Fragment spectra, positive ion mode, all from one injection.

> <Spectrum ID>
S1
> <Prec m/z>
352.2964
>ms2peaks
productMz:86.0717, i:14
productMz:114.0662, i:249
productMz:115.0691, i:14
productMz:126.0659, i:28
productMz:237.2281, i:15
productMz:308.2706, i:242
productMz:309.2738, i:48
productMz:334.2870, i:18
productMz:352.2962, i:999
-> Tentative composition C20H38N3O2+. RT 6.9 min.

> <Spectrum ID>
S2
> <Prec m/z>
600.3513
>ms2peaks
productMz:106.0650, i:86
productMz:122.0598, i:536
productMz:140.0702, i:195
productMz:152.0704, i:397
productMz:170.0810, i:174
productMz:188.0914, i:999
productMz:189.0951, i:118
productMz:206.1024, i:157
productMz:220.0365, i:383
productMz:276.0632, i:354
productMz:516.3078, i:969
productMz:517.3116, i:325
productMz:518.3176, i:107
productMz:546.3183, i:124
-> Losses from the precursor: 3 H2O to 546.3183. Low-mass fragments fit 170.0810 C8H12NO3+, 152.0704 C8H10NO2+, 140.0702 C7H10NO2+, 122.0598 C7H8NO+, 106.0650 C7H8N+. No formula scored well. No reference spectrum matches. RT 7.0 min.

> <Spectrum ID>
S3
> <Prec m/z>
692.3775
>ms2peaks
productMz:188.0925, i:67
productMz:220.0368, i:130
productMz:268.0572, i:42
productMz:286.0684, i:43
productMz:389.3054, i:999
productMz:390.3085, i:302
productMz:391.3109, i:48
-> Ion C33H59NO12P+, likely [M+H]+ of C33H58NO12P; structure open. Likely class: Glycerophospholipids. Estimated probability 0.77. RT 7.0 min.
Structure candidates for C33H58NO12P [M+H]+, most likely first: CCCCCC=CCC=CCC=CCC=CCCCCCC(=O)OC(CO)COP(=O)(O)OCCNCC1(O)OCC(O)C(O)C1O (in silico), p=11%; CCCCCC=CCC=CCC=CCC=CCCCCCC(=O)OCC(O)COP(=O)(O)OCCNCC1(O)OCC(O)C(O)C1O (in silico), p=3%; none of these, p=86%
Peak formulas, by exact mass: 220.0368: C7H11NO5P+; 268.0572: C8H15NO7P+; 286.0684: C8H17NO8P+; 389.3054: C25H41O3+

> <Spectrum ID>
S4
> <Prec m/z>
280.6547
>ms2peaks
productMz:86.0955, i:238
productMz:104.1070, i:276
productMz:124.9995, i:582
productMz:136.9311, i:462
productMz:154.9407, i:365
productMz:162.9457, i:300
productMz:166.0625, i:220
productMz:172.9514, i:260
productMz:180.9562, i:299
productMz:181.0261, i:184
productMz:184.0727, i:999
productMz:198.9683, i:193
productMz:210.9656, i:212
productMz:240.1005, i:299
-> Reads as inorganic or metal-containing ion. A better scan would help confirm this. Estimated probability 0.77. RT 7.1 min.

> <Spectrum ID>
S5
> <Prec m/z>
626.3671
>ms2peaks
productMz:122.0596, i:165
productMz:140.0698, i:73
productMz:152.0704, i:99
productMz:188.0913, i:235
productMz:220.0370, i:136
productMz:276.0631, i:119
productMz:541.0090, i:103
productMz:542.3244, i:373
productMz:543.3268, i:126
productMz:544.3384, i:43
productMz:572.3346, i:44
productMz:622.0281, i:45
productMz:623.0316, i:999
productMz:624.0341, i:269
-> Low-mass fragments fit 152.0704 C8H10NO2+, 122.0596 C7H8NO+. No formula scored well. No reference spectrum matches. RT 7.2 min.

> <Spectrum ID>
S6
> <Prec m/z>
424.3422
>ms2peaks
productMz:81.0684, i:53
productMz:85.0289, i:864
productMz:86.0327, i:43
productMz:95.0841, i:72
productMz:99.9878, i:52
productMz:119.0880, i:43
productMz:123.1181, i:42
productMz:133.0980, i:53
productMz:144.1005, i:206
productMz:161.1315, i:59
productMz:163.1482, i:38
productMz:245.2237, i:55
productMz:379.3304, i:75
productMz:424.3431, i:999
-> Ion formula C25H46NO4+; adduct and structure open. Likely class: Fatty Acyls. A better scan would help confirm this. Estimated probability 0.98. RT 7.3 min.
Peak formulas, by exact mass: 85.0289: C4H5O2+; 161.1315: C12H17+; 163.1482: C12H19+; 424.3431: C25H46NO4+ precursor

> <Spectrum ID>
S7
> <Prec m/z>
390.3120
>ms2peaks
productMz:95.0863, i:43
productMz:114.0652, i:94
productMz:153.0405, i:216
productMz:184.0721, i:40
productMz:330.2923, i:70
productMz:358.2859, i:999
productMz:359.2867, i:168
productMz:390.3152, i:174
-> Tentative composition C23H40N3O2+. Estimated probability 0.67. RT 7.3 min.
Structure candidates for C23H39N3O2 [M+H]+, most likely first: CCCCCCCC1CC2CCC3=C(C(=O)OC)C(CCCCC)N=C(N1)N32, p=39%; CCCCCCC=CCC1CCC2=C(C(=O)OC)C(CCCCC)N=C(N)N21, p=8%; none of these, p=53%
Peak formulas, by exact mass: 95.0863: C7H11+; 114.0652: C4H8N3O+; 358.2859: C22H36N3O+ (CH4O lost); 390.3152: C23H40N3O2+ precursor

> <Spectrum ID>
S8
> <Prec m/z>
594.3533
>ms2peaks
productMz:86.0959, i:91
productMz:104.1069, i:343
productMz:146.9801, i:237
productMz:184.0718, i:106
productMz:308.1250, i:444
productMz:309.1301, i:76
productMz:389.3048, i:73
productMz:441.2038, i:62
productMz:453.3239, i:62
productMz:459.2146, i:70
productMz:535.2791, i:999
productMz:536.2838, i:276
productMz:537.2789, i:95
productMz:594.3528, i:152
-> Likely the lipid LPC 22:4 (C30H54NO7P, [M+Na]+). Estimated probability 0.79. RT 7.3 min.
Peak formulas, by exact mass: 86.0959: C5H12N+; 104.1069: C5H14NO+; 184.0718: C9H12O4+•; 389.3048: C25H41O3+; 441.2038: C22H34O7P+ (C8H20NNa lost); 535.2791: C27H45NaO7P+ (C3H9N lost); 594.3528: C30H54NNaO7P+ precursor

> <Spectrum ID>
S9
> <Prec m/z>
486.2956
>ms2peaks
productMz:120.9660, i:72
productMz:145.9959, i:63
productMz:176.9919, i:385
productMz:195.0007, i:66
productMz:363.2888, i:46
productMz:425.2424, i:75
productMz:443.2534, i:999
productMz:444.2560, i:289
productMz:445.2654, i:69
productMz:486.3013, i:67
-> Likely the lipid LPE O-18:2 (C23H46NO6P, [M+Na]+). Estimated probability 0.89. RT 7.4 min.
Peak formulas, by exact mass: 176.9919: C3H7NaO5P+; 425.2424: C21H39NaO5P+ (C2H7NO lost); 443.2534: C21H41NaO6P+ (C2H5N lost)

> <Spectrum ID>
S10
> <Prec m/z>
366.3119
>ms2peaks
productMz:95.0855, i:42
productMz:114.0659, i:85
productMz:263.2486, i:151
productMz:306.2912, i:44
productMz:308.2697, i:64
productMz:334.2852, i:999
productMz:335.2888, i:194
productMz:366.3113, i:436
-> Ion C21H40N3O2+, likely [M+H]+ of C21H39N3O2; structure open. Estimated probability 0.70. RT 7.4 min.
Peak formulas, by exact mass: 95.0855: C7H11+; 114.0659: C4H8N3O+; 263.2486: C17H31N2+ (C4H9NO2 lost); 308.2697: C18H34N3O+ (C3H6O lost); 334.2852: C20H36N3O+ (CH4O lost); 366.3113: C21H40N3O2+ precursor

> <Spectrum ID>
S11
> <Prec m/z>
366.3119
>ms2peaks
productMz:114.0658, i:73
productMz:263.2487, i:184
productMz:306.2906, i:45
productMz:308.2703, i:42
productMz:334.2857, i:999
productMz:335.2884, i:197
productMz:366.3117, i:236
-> Ion C21H40N3O2+, likely [M+H]+ of C21H39N3O2; structure open. Estimated probability 0.70. RT 7.4 min.
Peak formulas, by exact mass: 114.0658: C4H8N3O+; 263.2487: C17H31N2+ (C4H9NO2 lost); 306.2906: C19H36N3+ (C2H4O2 lost); 334.2857: C20H36N3O+ (CH4O lost); 366.3117: C21H40N3O2+ precursor

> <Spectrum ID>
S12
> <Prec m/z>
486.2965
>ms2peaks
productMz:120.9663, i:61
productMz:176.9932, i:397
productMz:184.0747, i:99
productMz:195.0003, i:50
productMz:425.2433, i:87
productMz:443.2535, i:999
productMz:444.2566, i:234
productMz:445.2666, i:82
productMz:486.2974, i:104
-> Likely the lipid LPE O-18:2 (C23H46NO6P, [M+Na]+). Estimated probability 0.89. RT 7.4 min.
Peak formulas, by exact mass: 184.0747: C12H10NO+; 425.2433: C21H39NaO5P+ (C2H7NO lost); 443.2535: C21H41NaO6P+ (C2H5N lost); 445.2666: C21H43NaO6P+ (C2H3N lost); 486.2974: C23H46NNaO6P+ precursor

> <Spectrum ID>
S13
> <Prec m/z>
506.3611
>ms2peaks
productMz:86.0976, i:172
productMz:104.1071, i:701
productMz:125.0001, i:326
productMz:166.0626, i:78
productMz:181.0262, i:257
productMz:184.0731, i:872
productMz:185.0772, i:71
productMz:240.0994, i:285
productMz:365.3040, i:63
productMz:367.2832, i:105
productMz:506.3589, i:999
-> A weak lead: LPC O-18:2, C26H52NO6P, [M+H]+. Estimated probability 0.51. RT 7.4 min.
Peak formulas, by exact mass: 104.1071: C5H14NO+; 125.0001: C2H6O4P+; 166.0626: C5H13NO3P+; 181.0262: C5H10O5P+; 184.0731: C5H15NO4P+; 240.0994: C8H19NO5P+; 365.3040: C23H41O3+ (C3H12NO3P lost); 506.3589: C26H53NO6P+ precursor

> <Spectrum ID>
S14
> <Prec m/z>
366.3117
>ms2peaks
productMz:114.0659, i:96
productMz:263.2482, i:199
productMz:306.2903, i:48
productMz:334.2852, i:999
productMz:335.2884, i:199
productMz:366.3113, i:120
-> Ion C21H40N3O2+, likely [M+H]+ of C21H39N3O2; structure open. Estimated probability 0.70. RT 7.5 min.
Peak formulas, by exact mass: 114.0659: C4H8N3O+; 263.2482: C17H31N2+ (C4H9NO2 lost); 306.2903: C19H36N3+ (C2H4O2 lost); 334.2852: C20H36N3O+ (CH4O lost); 366.3113: C21H40N3O2+ precursor

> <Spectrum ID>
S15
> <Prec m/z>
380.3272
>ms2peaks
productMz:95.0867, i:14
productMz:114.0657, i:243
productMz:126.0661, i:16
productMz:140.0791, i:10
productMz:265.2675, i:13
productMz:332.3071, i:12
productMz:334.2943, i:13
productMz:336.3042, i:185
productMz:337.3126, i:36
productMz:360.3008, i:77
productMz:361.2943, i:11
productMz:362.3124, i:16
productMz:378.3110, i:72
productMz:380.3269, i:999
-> Tentative composition C22H42N3O2+. A better scan would help confirm this. RT 7.5 min.

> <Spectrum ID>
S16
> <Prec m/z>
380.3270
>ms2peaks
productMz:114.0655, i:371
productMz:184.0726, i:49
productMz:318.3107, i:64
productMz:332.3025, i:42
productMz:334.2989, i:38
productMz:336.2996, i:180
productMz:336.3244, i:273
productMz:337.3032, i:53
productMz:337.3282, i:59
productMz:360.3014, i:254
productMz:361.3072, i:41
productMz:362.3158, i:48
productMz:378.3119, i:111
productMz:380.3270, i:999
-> Tentative composition C22H42N3O2+. RT 7.6 min.

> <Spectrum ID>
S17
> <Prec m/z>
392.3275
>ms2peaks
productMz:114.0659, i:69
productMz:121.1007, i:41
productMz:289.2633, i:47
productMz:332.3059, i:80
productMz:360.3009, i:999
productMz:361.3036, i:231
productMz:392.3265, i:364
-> Losses from the precursor: CH4O to 360.3009. Low-mass fragments fit 114.0659 C4H8N3O+. Candidate ion formulas, none certain: C23H42N3O2+ (82% of fragment height). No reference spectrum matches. RT 7.6 min.

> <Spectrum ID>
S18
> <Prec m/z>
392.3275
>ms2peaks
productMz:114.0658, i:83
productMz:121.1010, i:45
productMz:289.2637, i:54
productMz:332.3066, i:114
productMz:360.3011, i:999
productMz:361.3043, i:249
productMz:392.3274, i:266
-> Losses from the precursor: CH4O to 360.3011, C2H4O2 to 332.3066. Low-mass fragments fit 114.0658 C4H8N3O+. Candidate ion formulas, none certain: C23H42N3O2+ (82% of fragment height). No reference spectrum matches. RT 7.6 min.

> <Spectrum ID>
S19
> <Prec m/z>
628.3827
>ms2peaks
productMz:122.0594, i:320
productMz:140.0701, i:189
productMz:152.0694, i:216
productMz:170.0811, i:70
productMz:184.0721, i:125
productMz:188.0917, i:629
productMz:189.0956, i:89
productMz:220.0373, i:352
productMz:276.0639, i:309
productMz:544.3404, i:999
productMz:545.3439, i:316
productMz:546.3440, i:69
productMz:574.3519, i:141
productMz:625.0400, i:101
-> Low-mass fragments fit 170.0811 C8H12NO3+, 140.0701 C7H10NO2+, 122.0594 C7H8NO+. No formula scored well. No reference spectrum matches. RT 7.6 min.

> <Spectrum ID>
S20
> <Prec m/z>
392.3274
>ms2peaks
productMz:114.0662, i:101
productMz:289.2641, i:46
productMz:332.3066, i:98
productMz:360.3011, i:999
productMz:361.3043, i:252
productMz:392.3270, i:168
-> Losses from the precursor: CH4O to 360.3011. Low-mass fragments fit 114.0662 C4H8N3O+. Candidate ion formulas, none certain: C23H42N3O2+ (77% of fragment height). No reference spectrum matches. RT 7.7 min.

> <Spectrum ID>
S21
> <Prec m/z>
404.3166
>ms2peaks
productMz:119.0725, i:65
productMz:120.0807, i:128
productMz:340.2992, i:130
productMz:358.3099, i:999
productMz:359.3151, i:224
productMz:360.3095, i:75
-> Ion C25H42NO3+, likely [M+H]+ of C25H41NO3; structure open. Estimated probability 0.86. RT 7.7 min.
Peak formulas, by exact mass: 120.0807: C8H10N+; 340.2992: C24H38N+ (CH2O2 + H2O lost); 358.3099: C24H40NO+ (CH2O2 lost)

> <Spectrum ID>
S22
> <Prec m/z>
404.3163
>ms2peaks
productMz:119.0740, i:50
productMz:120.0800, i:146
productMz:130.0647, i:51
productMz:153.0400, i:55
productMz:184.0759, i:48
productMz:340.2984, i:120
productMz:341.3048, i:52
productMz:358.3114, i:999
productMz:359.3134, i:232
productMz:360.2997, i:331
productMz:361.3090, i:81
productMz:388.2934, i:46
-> Ion C25H42NO3+, likely [M+H]+ of C25H41NO3; structure open. RT 7.7 min.

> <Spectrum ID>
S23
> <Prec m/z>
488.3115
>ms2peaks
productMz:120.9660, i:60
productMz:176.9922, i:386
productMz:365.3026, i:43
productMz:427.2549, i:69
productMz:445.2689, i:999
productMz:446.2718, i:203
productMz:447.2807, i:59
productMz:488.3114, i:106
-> Likely the lipid LPE O-18:1 (C23H48NO6P, [M+Na]+). Estimated probability 0.72. RT 7.8 min.
Peak formulas, by exact mass: 176.9922: C3H7NaO5P+; 365.3026: C21H42NaO3+ (C2H6NO3P lost); 445.2689: C21H43NaO6P+ (C2H5N lost); 488.3114: C23H48NNaO6P+ precursor

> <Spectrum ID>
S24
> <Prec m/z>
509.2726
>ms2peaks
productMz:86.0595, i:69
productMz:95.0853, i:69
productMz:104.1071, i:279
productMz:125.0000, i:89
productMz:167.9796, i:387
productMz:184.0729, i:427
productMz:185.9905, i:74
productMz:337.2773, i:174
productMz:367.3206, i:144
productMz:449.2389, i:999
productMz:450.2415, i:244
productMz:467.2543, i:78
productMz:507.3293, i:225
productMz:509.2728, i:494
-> Low-mass fragments fit 104.1071 C5H14NO+, 95.0853 C7H11+, 86.0595 C4H8NO+. No formula scored well. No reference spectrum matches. RT 7.8 min.

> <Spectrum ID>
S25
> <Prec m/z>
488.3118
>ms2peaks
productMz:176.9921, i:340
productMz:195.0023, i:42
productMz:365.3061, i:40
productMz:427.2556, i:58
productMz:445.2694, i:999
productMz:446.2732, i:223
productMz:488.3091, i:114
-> Likely the lipid LPE O-18:1 (C23H48NO6P, [M+Na]+). Estimated probability 0.71. RT 7.9 min.
Peak formulas, by exact mass: 176.9921: C3H7NaO5P+; 195.0023: C3H9NaO6P+; 445.2694: C21H43NaO6P+ (C2H5N lost); 488.3091: C23H48NNaO6P+ precursor

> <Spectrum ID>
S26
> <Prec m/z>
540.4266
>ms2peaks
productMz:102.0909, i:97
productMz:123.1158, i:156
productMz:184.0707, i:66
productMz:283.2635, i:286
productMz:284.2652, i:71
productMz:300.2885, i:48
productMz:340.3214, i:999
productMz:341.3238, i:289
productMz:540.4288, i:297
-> Ion C31H58NO6+, likely [M+H]+ of C31H57NO6; structure open. Likely class: Fatty Acyls. Estimated probability 0.81. RT 8.0 min.
Structure candidates for C31H57NO6 [M+H]+, most likely first: CCCCCCCCCCCCCCCC(=O)OCCN1C(C)(C)CC(OC(=O)CCC(=O)O)CC1(C)C (in silico), p=23%; none of these, p=77%
Peak formulas, by exact mass: 102.0909: C5H12NO+; 123.1158: C9H15+; 283.2635: C18H35O2+; 300.2885: C18H38NO2+; 340.3214: C21H42NO2+; 540.4288: C31H58NO6+ precursor

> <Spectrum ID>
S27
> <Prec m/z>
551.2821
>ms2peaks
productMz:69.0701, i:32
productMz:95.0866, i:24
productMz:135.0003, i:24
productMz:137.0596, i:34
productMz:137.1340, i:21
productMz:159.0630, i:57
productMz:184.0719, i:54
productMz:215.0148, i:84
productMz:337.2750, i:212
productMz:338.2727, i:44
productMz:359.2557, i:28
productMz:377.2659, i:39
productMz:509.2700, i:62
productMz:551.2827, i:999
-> Losses from the precursor: C2H2O to 509.2700. Low-mass fragments fit 137.0596 C8H9O2+, 69.0701 C5H9+. No formula scored well. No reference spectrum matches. RT 8.1 min.

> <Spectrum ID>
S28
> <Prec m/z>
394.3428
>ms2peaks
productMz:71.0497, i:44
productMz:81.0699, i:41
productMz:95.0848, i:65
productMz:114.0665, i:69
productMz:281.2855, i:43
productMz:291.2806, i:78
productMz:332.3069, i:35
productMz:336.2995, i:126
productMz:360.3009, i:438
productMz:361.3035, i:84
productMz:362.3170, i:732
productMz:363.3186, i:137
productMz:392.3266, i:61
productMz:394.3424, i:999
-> Tentative composition C23H44N3O2+. Estimated probability 0.56. RT 8.1 min.
Peak formulas, by exact mass: 71.0497: C4H7O+; 81.0699: C6H9+; 95.0848: C7H11+; 114.0665: C4H8N3O+; 336.2995: C20H38N3O+ (C3H6O lost); 360.3009: C22H38N3O+ (CH6O lost); 362.3170: C22H40N3O+ (CH4O lost); 394.3424: C23H44N3O2+ precursor

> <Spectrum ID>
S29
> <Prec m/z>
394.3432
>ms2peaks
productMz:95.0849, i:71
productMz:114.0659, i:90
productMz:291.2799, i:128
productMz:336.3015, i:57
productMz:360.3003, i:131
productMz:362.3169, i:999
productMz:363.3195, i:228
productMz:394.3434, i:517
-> Losses from the precursor: CH4O to 362.3169. Candidate ion formulas, none certain: C23H44N3O2+ (62% of fragment height). If right, neutral C23H43N3O2, [M+H]+. Under C23H44N3O2+: main product ions: 362.3169 C22H40N3O+, 360.3003 C22H38N3O+, 291.2799 C19H35N2+, 114.0659 C4H8N3O+, 95.0849 C7H11+. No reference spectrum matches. RT 8.1 min.

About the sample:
Source given for the study: food metagenome
Instrument: maXis
Preparation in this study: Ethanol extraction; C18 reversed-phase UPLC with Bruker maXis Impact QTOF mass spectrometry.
Run details: extract: ethanol; material: food; method: C18 RP-UPLC, Bruker maXis Impact QTOF
Data set: ONR - Human Diet - QTOF
Keywords: food
